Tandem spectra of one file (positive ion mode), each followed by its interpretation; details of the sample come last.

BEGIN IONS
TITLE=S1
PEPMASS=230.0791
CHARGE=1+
67.055 9 C5H7+
69.070 10 C5H9+
70.065 11 C4H8N+
81.070 22 C6H9+
83.086 9 C6H11+
86.097 17
91.054 20 C7H7+
93.070 15 C7H9+
95.086 14 C7H11+
99.044 13 C5H7O2+
105.070 15 C8H9+
107.086 16 C8H11+
109.101 9 C8H13+
119.086 22 C9H11+
126.092 15 C7H12NO+
128.107 10
133.101 28 C10H13+ (loss of CNNaO3)
135.117 10
145.134 29
147.117 21
152.144 24
165.128 9
170.154 14
175.148 21
185.129 13
212.074 10
212.165 17
230.079 100 C11H13NNaO3+ (precursor)
END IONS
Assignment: Best ion formula, uncertain: C11H13NNaO3+. This ion alone may not settle the call. Confidence 0.82. Retention time: 139 s.

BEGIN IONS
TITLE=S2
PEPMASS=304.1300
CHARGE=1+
60.081 10 C3H10N+
81.070 1
83.086 2
84.044 2
85.029 86 C4H5O2+
95.086 1
97.101 4
103.039 4 C4H7O3+
125.096 7 C8H13O+
129.066 3
130.050 10 C5H8NO3+
130.065 11 C9H8N+
143.107 2
144.102 3
145.050 9 C6H9O4+
147.076 19 C5H11N2O3+
158.060 100 C10H8NO+
159.064 4
179.119 2
180.102 2
188.071 3
193.085 1
227.128 4
233.118 1
243.113 3
245.139 4
251.127 1
259.107 1
END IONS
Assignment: Ion C15H18N3O4+, likely [M+H]+ of C15H17N3O4; structure open. Likely class: Carboxylic acids and derivatives. Confidence 0.85. Retention time: 148 s.

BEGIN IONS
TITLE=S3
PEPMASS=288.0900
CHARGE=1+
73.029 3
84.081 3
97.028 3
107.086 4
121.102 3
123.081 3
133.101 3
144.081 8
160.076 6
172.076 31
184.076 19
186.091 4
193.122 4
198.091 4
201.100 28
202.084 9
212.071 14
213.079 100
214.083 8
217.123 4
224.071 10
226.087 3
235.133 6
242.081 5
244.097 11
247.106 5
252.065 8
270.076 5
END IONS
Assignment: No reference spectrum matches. Tentative formulas, best first: C12H18NO5S+ 0.66; C15H15ClN3O+ 0.33. The first would be C12H17NO5S as [M+H]+. Under C12H18NO5S+: fragment formulas: 193.122 C12H17O2+, 186.091 C12H12NO+, 184.076 C12H10NO+, 172.076 C11H10NO+, 160.076 C10H10NO+, 144.081 C10H10N+. Retention time: 150 s.

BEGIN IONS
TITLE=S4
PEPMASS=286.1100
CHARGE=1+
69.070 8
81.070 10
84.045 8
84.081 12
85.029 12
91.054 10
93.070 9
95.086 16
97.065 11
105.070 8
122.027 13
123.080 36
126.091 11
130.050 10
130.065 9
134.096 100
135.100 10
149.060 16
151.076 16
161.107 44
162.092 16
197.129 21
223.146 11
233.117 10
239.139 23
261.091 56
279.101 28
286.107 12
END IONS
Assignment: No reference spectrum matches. No confident formula. Small ions: 134.096 C9H12N+, 130.065 C9H8N+, 130.050 C5H8NO3+, 126.091 C7H12NO+, 123.080 C8H11O+, 105.070 C8H9+, 97.065 C6H9O+, 95.086 C7H11+, 93.070 C7H9+, 91.054 C7H7+, 85.029 C4H5O2+, 84.081 C5H10N+, 84.045 C4H6NO+, 81.070 C6H9+, 69.070 C5H9+. Retention time: 154 s.

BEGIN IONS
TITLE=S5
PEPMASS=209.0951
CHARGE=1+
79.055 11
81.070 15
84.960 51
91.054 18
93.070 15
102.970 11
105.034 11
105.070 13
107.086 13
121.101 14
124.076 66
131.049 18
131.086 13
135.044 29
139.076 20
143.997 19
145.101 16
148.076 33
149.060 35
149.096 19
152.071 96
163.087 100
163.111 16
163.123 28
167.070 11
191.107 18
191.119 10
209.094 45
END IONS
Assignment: Best ion formula, uncertain: C15H13O+. This spectrum alone may not be enough to confirm it. Much of the strong signal is not assigned to this ion. Retention time: 155 s.

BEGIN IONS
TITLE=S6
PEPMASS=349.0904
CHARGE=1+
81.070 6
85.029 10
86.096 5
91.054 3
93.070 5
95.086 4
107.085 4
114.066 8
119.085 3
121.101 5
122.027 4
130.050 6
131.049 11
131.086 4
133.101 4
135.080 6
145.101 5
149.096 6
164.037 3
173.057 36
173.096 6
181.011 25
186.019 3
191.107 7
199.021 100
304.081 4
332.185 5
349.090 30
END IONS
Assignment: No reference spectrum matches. No confident formula. Losses from the precursor: C6H8O6 to 173.057. Small ions: 149.096 C10H13O+, 145.101 C11H13+, 130.050 C5H8NO3+, 121.101 C9H13+, 114.066 C4H8N3O+, 93.070 C7H9+, 85.029 C4H5O2+, 81.070 C6H9+. Retention time: 157 s.

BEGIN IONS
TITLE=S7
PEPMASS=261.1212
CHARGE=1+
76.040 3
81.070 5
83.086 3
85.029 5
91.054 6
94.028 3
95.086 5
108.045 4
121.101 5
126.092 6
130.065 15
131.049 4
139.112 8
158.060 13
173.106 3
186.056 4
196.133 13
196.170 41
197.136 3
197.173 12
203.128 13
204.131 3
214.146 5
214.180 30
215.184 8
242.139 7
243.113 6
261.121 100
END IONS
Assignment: The ion is C12H18N2NaO3+. This ion alone may not settle the call. Retention time: 160 s.

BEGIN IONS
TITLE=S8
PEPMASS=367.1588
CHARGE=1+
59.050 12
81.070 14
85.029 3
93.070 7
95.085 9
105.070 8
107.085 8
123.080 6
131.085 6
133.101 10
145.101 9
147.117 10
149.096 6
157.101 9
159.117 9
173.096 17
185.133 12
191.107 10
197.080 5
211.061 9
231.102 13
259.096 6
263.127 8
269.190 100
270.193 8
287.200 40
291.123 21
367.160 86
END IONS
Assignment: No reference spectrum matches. Tentative formulas, best first: C19H27O5S+ 0.14. Small ions: 159.117 C12H15+, 157.101 C12H13+, 149.096 C10H13O+, 147.117 C11H15+, 145.101 C11H13+, 133.101 C10H13+, 131.085 C10H11+, 107.085 C8H11+, 105.070 C8H9+, 95.085 C7H11+, 93.070 C7H9+, 81.070 C6H9+, 59.050 C3H7O+. Retention time: 203 s.

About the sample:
Sample origin: Homo sapiens
Acquired on: Q Exactive
Extract: methanol
Material: urine
Clinical group: healthy
Method: C18 positive ESI, Q Exactive
Dataset: Amerindians UrbanizationGradient
Keywords: feces, urine, skin, urban
